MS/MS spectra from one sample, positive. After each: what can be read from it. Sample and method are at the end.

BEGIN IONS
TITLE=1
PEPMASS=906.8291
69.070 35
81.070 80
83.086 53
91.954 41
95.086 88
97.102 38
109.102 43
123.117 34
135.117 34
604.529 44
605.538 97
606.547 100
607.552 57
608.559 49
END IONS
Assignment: Low-mass fragments fit 135.117 C10H15+, 123.117 C9H15+, 109.102 C8H13+, 97.102 C7H13+, 95.086 C7H11+, 83.086 C6H11+, 81.070 C6H9+, 69.070 C5H9+. Formula: undetermined. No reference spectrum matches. Observed at 21.2 min. Energy setting: 27.5.

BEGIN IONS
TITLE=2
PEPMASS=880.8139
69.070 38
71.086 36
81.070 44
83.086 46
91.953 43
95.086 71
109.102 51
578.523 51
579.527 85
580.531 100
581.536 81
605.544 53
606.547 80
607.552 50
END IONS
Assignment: Low-mass fragments fit 109.102 C8H13+, 95.086 C7H11+, 83.086 C6H11+, 81.070 C6H9+, 71.086 C5H11+, 69.070 C5H9+. Formula: undetermined. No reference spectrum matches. Observed at 21.2 min. Energy setting: 27.5.

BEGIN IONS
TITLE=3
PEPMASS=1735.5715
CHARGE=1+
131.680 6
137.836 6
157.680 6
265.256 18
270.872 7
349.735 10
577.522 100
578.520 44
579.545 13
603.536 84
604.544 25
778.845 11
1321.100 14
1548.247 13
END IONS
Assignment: Composition C110H208NO12+; not identified further. This ion alone may not settle the call. Some main peaks are unassigned, so the spectrum may be mixed. Observed at 21.2 min. Energy setting: 27.5.

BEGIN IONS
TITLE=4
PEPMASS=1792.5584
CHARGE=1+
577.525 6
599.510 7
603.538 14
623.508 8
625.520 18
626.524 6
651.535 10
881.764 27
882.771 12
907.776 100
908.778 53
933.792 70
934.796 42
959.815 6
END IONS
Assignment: Composition C114H208NaO12+; not identified further. This ion alone may not settle the call. Some main peaks are unassigned, so the spectrum may be mixed. Observed at 21.2 min. Energy setting: 27.5.

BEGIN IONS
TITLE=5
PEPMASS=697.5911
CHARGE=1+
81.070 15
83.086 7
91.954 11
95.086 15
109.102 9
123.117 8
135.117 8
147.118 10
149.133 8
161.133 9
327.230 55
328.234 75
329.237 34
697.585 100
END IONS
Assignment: Low-mass fragments fit 161.133 C12H17+, 149.133 C11H17+, 147.118 C11H15+, 135.117 C10H15+, 123.117 C9H15+, 109.102 C8H13+, 95.086 C7H11+, 83.086 C6H11+, 81.070 C6H9+. Formula: undetermined. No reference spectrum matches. Observed at 21.2 min. Energy setting: 27.5.

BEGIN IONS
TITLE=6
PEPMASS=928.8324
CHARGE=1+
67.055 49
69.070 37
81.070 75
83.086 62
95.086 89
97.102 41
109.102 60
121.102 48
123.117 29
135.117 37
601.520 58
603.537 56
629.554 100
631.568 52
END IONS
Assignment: Ion formula probably C59H108NO6+. Observed at 21.2 min. Energy setting: 27.5.

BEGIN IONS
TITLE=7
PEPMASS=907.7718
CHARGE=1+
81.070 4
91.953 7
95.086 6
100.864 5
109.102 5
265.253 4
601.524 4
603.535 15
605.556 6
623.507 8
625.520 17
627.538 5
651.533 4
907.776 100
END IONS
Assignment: Likely formula C57H104O6 ([M+Na]+, ion C57H104NaO6+). Observed at 21.3 min. Energy setting: 27.5.
Assigned peaks: 907.776: C57H104NaO6+ (precursor) | 651.533: C41H72NaO4+ | 623.507: C39H68NaO4+ | 605.556: C39H73O4+ | 109.102: C8H13+ | 95.086: C7H11+ | 81.070: C6H9+

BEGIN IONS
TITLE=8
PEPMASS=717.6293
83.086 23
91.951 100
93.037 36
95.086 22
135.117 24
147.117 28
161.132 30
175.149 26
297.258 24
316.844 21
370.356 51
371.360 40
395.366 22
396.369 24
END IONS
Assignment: Low-mass fragments fit 147.117 C11H15+, 95.086 C7H11+, 83.086 C6H11+. Formula: undetermined. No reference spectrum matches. Observed at 21.2 min. Energy setting: 27.5.

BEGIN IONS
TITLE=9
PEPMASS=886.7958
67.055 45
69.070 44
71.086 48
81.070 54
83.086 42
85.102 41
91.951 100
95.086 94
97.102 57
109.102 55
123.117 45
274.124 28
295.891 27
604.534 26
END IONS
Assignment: Composition C57H105O6+; not identified further. Likely class: Glycerolipids. What was isolated is the M+1 isotope of that ion. Observed at 21.2 min. Energy setting: 27.5.

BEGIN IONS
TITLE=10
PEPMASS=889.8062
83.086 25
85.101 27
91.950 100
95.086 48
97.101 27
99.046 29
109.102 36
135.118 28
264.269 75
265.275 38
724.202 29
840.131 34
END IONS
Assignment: Composition C56H106NO6+; not identified further. Likely class: Glycerolipids. What was isolated is the M+1 isotope of that ion. Observed at 21.2 min. Energy setting: 27.5.

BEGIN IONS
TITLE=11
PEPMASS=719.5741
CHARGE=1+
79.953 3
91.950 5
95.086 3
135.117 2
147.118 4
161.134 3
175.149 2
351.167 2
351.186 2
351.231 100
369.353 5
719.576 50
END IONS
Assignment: Likely the lipid CE 22:6 (C49H76O2, [M+Na]+). Observed at 21.2 min. Energy setting: 27.5.
Assigned peaks: 719.576: C49H76NaO2+ (precursor) | 147.118: C11H15+

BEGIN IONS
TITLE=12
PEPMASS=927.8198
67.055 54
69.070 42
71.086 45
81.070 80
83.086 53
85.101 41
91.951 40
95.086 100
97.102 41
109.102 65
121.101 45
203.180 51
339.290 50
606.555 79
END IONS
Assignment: Composition C59H108NO6+; not identified further. Likely class: Glycerolipids. What was isolated is the M+1 isotope of that ion. Observed at 21.2 min. Energy setting: 27.5.

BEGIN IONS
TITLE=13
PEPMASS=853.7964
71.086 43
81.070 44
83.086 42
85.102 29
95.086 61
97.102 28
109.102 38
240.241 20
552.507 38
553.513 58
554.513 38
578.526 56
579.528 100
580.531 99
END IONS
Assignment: Ion formula probably C53H106NO6+. What was isolated is the M+1 isotope of that ion. Observed at 21.2 min. Energy setting: 27.5.

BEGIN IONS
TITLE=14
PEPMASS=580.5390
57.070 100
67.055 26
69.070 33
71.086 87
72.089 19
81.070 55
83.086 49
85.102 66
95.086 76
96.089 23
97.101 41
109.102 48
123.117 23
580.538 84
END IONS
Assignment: Low-mass fragments fit 123.117 C9H15+, 109.102 C8H13+, 97.101 C7H13+, 95.086 C7H11+, 85.102 C6H13+, 83.086 C6H11+, 81.070 C6H9+, 71.086 C5H11+, 69.070 C5H9+, 67.055 C5H7+, 57.070 C4H9+. Formula: undetermined. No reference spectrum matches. Observed at 21.2 min. Energy setting: 27.5.

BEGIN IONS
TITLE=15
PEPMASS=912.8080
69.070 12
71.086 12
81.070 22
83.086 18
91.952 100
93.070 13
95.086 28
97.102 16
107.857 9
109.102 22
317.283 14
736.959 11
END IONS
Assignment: Ion formula probably C58H106NO6+. This scan alone may not settle the call. Observed at 21.2 min. Energy setting: 27.5.
Assigned peaks: 317.283: C22H37O+ | 109.102: C8H13+ | 97.102: C7H13+ | 95.086: C7H11+ | 93.070: C7H9+ | 83.086: C6H11+ | 81.070: C6H9+ | 71.086: C5H11+ | 69.070: C5H9+

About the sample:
Acquired on: Thermo Q Exactive Orbitrap
Run type: pooled QC
This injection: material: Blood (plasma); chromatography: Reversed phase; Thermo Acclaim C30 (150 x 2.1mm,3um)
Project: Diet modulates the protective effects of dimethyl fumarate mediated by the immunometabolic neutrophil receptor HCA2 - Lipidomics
